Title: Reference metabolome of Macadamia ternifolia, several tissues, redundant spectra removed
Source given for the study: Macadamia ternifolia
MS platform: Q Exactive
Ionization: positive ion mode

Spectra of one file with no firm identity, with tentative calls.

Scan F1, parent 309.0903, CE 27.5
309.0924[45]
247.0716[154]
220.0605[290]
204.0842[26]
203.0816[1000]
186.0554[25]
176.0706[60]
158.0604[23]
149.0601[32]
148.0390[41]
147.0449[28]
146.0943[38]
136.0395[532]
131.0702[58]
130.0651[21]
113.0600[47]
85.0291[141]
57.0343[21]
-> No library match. Tentative formulas, best first: C14H17N2O4S+ (score 0.68, explains 94%). The first would be C14H16N2O4S as [M+H]+. Under C14H17N2O4S+: fragments: 247.0716 C12H11N2O4+, 220.0605 C11H10NO4+, 203.0816 C11H11N2O2+, 176.0706 C10H10NO2+, 148.0390 C8H6NO2+, 136.0395 C7H6NO2+, 131.0702 C6H11O3+, 113.0600 C6H9O2+, 85.0291 C4H5O2+.

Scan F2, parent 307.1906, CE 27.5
289.1797[1000] (C18H25O3+ (loss of H2O))
271.1693[319] (C18H23O2+ (loss of 2 H2O))
261.1859[369] (C17H25O2+ (loss of CH2O2))
233.1538[395] (C15H21O2+ (loss of C3H6O2))
137.0599[300] (C8H9O2+)
131.0858[254] (C10H11+)
119.0857[257] (C9H11+)
111.0444[435] (C6H7O2+)
107.0497[728] (C7H7O+)
105.0704[269] (C8H9+)
93.0706[339] (C7H9+)
91.0548[475] (C7H7+)
83.0499[630] (C5H7O+)
81.0707[449] (C6H9+)
79.0550[373] (C6H7+)
67.0551[474] (C5H7+)
57.0344[833] (C3H5O+)
55.0551[348] (C4H7+)
-> A weak lead: FA 18:5;O2, C18H26O4, [M+H]+. Estimated probability 0.50.

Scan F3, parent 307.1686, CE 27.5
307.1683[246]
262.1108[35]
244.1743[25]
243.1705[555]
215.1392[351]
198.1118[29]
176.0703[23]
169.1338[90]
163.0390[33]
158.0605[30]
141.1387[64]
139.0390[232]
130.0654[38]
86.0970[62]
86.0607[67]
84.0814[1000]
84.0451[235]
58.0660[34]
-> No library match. Tentative formulas, best first: C13H27N2O4S+ (score 0.57, explains 90%). The first would be C13H26N2O4S as [M+H]+. Under C13H27N2O4S+: fragments: 243.1705 C12H23N2O3+, 215.1392 C10H19N2O3+, 169.1338 C9H17N2O+, 141.1387 C8H17N2+, 139.0390 C7H7O3+, 86.0970 C5H12N+, 86.0607 C4H8NO+, 84.0814 C5H10N+, 84.0451 C4H6NO+.
